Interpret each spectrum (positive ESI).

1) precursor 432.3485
414.3367 100 C27H44NO2+
415.3384 27
273.2194 15 C19H29O+
255.2098 14 C19H27+
112.0763 13 C6H10NO+
161.1318 8 C12H17+
140.1051 8
147.1157 6 C11H15+
416.3364 5
274.2207 5
Call: Tentatively CC1CNC2C(C)C3C(CC4C5CCC6CC(O)CCC6(C)C5CCC43C)OC2(O)C1 or a related isomer (C27H45NO3, [M+H]+). Class: Steroids and steroid derivatives. (p = 0.51). RT 271 s.
Chance of each structure for C27H45NO3 [M+H]+: 0.23 CC1CNC2C(C)C3C(CC4C5CCC6CC(O)CCC6(C)C5CCC43C)OC2(O)C1; 0.06 CC1CNC2(CC1O)OC1CC3C4CCC5CC(O)CCC5(C)C4CCC3(C)C1C2C; 0.03 Peimine, CC1CCC2N(C1)CC1C3CC4C(CC(O)C5CC(O)CCC54C)C3CCC1C2(C)O; 0.68 not listed

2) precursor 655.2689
177.0538 100 C10H9O3+
178.0553 13
145.0287 11 C9H5O2+
181.0999 6 C14H13+
181.0494 6 C9H9O4+
175.0731 5
462.1940 5
327.1509 5
325.1046 4 C19H17O5+
300.1271 4 C10H22NO9+
Call: Best ion formula, uncertain: C37H39N2O9+. A better scan would help confirm this. (p = 0.66). RT 272 s.

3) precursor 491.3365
165.0903 100 C10H13O2+
184.0719 15 C9H12O4+•
149.0966 15 C10H13O+
474.3329 14 C29H46O5+•
137.0928 14
164.0817 13
166.0939 12
205.1209 9 C13H17O2+
133.1007 7 C10H13+
205.1555 6
Call: Best ion formula, uncertain: C29H47O6+. (p = 0.70). RT 375 s.

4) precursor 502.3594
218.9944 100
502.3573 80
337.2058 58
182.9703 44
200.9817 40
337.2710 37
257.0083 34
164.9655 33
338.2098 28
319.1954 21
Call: No formula scored well. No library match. RT 516 s.

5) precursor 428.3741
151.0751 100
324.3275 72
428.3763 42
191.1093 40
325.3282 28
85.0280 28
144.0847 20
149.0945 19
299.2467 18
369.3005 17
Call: Best ion formula, uncertain: C25H50NO4+. RT 524 s.

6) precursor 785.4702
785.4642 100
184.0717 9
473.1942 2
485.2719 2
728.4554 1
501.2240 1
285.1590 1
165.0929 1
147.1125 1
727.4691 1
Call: Small ions: 147.1125 C6H15N2O2+. No formula scored well. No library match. RT 528 s.

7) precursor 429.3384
149.0959 100 C10H13O+
151.0760 67 C9H11O2+
339.2204 36
191.1063 27 C12H15O2+
358.2359 12
150.0977 10
163.1425 10
205.1192 10
340.2265 10
152.0772 9
Call: The ion is C28H45O3+. A better scan would help confirm this. (p = 0.90). RT 540 s.

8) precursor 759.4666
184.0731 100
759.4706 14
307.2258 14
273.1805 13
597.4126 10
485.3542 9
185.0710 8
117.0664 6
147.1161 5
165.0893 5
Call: Neutral losses: C6H10O5 to 597.4126. Small ions: 147.1161 C11H15+. No formula scored well. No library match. RT 640 s.

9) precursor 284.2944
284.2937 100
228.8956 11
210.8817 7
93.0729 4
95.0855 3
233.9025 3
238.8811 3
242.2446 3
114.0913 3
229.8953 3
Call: The ion is C18H38NO+. A better scan would help confirm this. RT 733 s.

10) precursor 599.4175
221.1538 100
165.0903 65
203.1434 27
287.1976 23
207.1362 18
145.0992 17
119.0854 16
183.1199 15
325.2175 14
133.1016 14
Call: Small ions: 133.1016 C10H13+, 119.0854 C9H11+. No formula scored well. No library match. RT 791 s.

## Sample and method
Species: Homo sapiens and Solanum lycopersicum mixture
Instrument: maXis
Study design: Benchmark dataset of defined mixtures of four extracts (NIST human serum, two human fecal samples, tomato seedling) at different ratios, run in triplicate. Three chromatographic conditions were run on a qTOF to test ordination methods.
Material: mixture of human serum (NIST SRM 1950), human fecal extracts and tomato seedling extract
Extract: 70/30 methanol/water, SPE Oasis HLB
Serum percent: 0
Data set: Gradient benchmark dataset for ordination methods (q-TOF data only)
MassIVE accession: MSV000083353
